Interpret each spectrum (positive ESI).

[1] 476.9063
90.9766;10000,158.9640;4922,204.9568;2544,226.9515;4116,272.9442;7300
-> Reads as inorganic or metal-containing ion. (p = 0.80). Retention 82 s.

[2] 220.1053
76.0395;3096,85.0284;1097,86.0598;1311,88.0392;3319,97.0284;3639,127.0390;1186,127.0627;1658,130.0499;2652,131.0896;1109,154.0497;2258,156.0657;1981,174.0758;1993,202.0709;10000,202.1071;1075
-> [M+Na]+ of C9H15N3O2; best candidate, uncertain: Hercynine, C[N+](C)(C)C(Cc1cnc[nH]1)C(=O)[O-]. Another ion of the same compound would help confirm this. (p = 0.64). Retention 90 s.
Peak formulas, by exact mass: 174.0758: C8H11N2NaO+•; 130.0499: C6H7N2Na+•; 97.0284: C5H5O2+; 88.0392: C3H6NO2+; 86.0598: C4H8NO+; 85.0284: C4H5O2+; 76.0395: C2H6NO2+

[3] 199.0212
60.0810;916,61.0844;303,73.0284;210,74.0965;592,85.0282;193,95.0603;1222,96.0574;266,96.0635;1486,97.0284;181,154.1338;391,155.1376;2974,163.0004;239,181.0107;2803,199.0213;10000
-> C6H8NaO6+; most likely C6H8O6 as [M+Na]+. No structure assigned. Retention 89 s.

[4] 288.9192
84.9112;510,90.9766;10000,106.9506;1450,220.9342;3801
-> Reads as inorganic or metal-containing ion. (p = 0.80). Retention 87 s.

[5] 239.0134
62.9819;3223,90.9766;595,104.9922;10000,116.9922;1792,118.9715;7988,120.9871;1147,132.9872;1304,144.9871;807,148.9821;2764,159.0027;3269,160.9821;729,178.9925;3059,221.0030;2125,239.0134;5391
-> Candidate ion formulas, none certain: C7H12O5PS+ (93% of fragment height). Mass differences fit H2O to 221.0030, C2H4O2 to 178.9925, C6H8O6 to 62.9819. Retention 88 s.

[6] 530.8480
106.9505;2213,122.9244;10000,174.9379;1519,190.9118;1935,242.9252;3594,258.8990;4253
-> Reads as inorganic or metal-containing ion. (p = 0.80). Retention 85 s.

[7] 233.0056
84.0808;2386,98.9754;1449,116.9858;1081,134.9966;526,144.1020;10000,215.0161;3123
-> No annotation. Retention 89 s.

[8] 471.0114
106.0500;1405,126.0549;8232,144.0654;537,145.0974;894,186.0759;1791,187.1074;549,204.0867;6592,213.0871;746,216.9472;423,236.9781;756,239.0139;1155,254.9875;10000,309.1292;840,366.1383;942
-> Small ions: 145.0974 C6H13N2O2+, 144.0654 C6H10NO3+, 126.0549 C6H8NO2+, 106.0500 C3H8NO3+. Retention 90 s.

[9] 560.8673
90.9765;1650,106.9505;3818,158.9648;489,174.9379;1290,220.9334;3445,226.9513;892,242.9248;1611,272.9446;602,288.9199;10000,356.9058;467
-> Reads as inorganic or metal-containing ion. (p = 0.80). Retention 85 s.

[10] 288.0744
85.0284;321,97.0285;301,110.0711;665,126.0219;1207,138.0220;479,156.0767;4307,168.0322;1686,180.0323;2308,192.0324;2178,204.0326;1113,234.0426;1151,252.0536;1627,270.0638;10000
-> Tentative composition C8H18NO8S+. (p = 0.64). Retention 94 s.
Possible structures for C8H17NO8S [M+H]+ (probability): 13% O=CC(NCCS(=O)(=O)O)C(O)C(O)C(O)CO (in silico); 3% O=S(=O)(O)CCNC1C(O)OC(CO)C(O)C1O (in silico); 84% none of these
Peak formulas, by exact mass: 270.0638: C8H16NO7S+; 252.0536: C8H14NO6S+; 234.0426: C8H12NO5S+; 204.0326: C7H10NO4S+; 192.0324: C6H10NO4S+; 180.0323: C5H10NO4S+; 168.0322: C4H10NO4S+; 138.0220: C3H8NO3S+; 126.0219: C2H8NO3S+

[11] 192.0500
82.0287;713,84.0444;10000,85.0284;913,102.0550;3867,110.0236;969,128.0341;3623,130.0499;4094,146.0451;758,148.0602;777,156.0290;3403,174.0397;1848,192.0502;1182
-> [M+H]+ of C6H9NO6; best candidate, uncertain: Carboxyglutamic acid, NC(CC(C(=O)O)C(=O)O)C(=O)O. (p = 0.54). Retention 93 s.
Possible structures for C6H9NO6 [M+H]+ (probability): 54% Carboxyglutamic acid, NC(CC(C(=O)O)C(=O)O)C(=O)O; 46% none of these
Peak formulas, by exact mass: 192.0502: precursor; 174.0397: C6H8NO5+; 156.0290: C6H6NO4+; 148.0602: C5H10NO4+; 146.0451: C5H8NO4+; 130.0499: C5H8NO3+; 128.0341: C5H6NO3+; 110.0236: C5H4NO2+; 102.0550: C4H8NO2+; 85.0284: C4H5O2+; 84.0444: C4H6NO+; 82.0287: C4H4NO+

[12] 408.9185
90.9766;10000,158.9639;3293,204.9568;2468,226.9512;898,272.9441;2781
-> Reads as inorganic or metal-containing ion. (p = 0.80). Retention 82 s.

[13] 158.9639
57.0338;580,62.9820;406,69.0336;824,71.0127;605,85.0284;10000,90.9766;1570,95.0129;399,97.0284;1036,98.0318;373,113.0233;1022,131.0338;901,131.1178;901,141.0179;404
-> Reads as inorganic or metal-containing ion. This scan alone may not settle the call. (p = 0.77). Retention 89 s.

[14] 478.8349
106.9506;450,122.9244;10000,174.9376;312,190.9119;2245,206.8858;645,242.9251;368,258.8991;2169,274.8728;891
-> Reads as inorganic or metal-containing ion. (p = 0.80). Retention 88 s.

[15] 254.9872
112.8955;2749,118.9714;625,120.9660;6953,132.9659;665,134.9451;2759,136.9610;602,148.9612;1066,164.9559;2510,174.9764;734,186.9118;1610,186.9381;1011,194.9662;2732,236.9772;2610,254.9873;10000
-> The ion is C6H9KNaO7+. Another ion of the same compound would help confirm this. Retention 87 s.

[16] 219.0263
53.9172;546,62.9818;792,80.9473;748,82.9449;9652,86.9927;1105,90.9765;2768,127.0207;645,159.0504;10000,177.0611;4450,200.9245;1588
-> The ion is C6H12KO6+. Another ion of the same compound would help confirm this. Retention 88 s.

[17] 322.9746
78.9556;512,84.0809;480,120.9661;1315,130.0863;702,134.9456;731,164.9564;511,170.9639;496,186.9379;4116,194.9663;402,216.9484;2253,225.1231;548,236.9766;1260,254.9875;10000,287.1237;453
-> Reads as inorganic or metal-containing ion. (p = 0.65). Retention 89 s.

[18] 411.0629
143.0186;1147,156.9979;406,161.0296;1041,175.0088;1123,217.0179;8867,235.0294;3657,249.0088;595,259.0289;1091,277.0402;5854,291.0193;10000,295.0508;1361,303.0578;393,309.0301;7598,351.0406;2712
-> Candidate ion formulas, none certain: C11H15N4O13+ (92% of fragment height). Top candidate: [M+H]+ of C11H14N4O13. Under C11H15N4O13+: main product ions: 351.0406 C9H11N4O11+, 309.0301 C7H9N4O10+, 291.0193 C6H11O13+, 259.0289 C6H11O11+, 249.0088 C4H9O12+, 235.0294 C4H11O11+, 156.9979 C2H5O8+, 143.0186 C2H7O7+. Retention 94 s.

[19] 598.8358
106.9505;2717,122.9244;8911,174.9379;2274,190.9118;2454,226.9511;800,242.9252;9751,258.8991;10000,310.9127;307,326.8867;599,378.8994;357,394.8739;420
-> Reads as inorganic or metal-containing ion. (p = 0.80). Retention 87 s.

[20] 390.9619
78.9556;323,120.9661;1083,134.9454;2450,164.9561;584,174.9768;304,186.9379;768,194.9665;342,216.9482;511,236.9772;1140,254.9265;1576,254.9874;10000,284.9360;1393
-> Reads as inorganic or metal-containing ion. (p = 0.65). Retention 88 s.

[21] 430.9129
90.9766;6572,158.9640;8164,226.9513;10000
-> Reads as inorganic or metal-containing ion. (p = 0.80). Retention 86 s.

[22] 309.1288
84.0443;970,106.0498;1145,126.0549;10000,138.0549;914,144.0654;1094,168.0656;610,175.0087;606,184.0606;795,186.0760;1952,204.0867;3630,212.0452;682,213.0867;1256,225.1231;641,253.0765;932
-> [M+H]+ of C11H20N2O8; best candidate, uncertain: Tn Antigen, CC(=O)NC1C(OCC(N)C(=O)O)OC(CO)C(O)C1O. (p = 0.51). Retention 94 s.
Possible structures for C11H20N2O8 [M+H]+ (probability): 51% Tn Antigen, CC(=O)NC1C(OCC(N)C(=O)O)OC(CO)C(O)C1O; 10% CC(=O)NC1C(NC(CO)C(=O)O)OC(CO)C(O)C1O; 4% CC(=O)NC1C(OC(=O)C(N)CO)OC(CO)C(O)C1O; 35% none of these
Peak formulas, by exact mass: 213.0867: C9H13N2O4+; 204.0867: C8H14NO5+; 186.0760: C8H12NO4+; 184.0606: C8H10NO4+; 168.0656: C8H10NO3+; 144.0654: C6H10NO3+; 138.0549: C7H8NO2+; 126.0549: C6H8NO2+; 106.0498: C3H8NO3+; 84.0443: C4H6NO+

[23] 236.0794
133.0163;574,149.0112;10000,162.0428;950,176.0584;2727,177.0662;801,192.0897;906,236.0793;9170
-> Tentative composition C9H15KN3O2+. Another ion of the same compound would help confirm this. (p = 0.61). Retention 89 s.
Peak formulas, by exact mass: 236.0793: precursor; 192.0897: C8H15KN3+; 176.0584: C7H11KN3+; 162.0428: C6H9KN3+; 149.0112: C5H6KN2O+; 133.0163: C5H6KN2+

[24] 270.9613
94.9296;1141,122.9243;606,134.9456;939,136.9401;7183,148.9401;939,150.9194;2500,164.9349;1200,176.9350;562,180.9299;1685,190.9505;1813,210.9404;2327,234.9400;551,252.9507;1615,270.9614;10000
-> Mass differences fit H2O to 252.9507, C2H4O2 to 210.9404, C6H8O6 to 94.9296. Retention 89 s.

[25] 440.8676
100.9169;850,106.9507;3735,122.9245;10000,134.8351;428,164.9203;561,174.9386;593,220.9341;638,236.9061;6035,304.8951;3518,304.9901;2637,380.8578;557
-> Reads as inorganic or metal-containing ion. (p = 0.80). Retention 86 s.

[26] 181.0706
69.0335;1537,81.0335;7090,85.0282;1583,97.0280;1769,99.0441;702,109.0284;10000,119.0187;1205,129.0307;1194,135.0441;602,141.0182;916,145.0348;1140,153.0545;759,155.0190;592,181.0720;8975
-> [M+H]+ of C6H12O6; a weak lead is myo-Inositol, OC1C(O)C(O)C(O)C(O)C1O or something close to it. (p = 0.58). Retention 93 s.
Possible structures for C6H12O6 [M+H]+ (probability): 58% myo-Inositol, OC1C(O)C(O)C(O)C(O)C1O; 42% none of these
Peak formulas, by exact mass: 181.0720: precursor; 109.0284: C6H5O2+; 99.0441: C5H7O2+; 97.0280: C5H5O2+; 85.0282: C4H5O2+; 81.0335: C5H5O+; 69.0335: C4H5O+

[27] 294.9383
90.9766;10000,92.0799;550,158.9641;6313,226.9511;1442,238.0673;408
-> Reads as inorganic or metal-containing ion. (p = 0.80). Retention 83 s.

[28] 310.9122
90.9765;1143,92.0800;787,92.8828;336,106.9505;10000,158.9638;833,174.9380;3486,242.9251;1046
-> Reads as inorganic or metal-containing ion. (p = 0.80). Retention 83 s.

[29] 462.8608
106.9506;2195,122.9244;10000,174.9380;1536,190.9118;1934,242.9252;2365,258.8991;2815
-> Reads as inorganic or metal-containing ion. (p = 0.80). Retention 83 s.

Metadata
Species: Homo sapiens
This injection: material: meconium; method: LC-MS/MS positive, data-dependent MS2 setting IE0
Project: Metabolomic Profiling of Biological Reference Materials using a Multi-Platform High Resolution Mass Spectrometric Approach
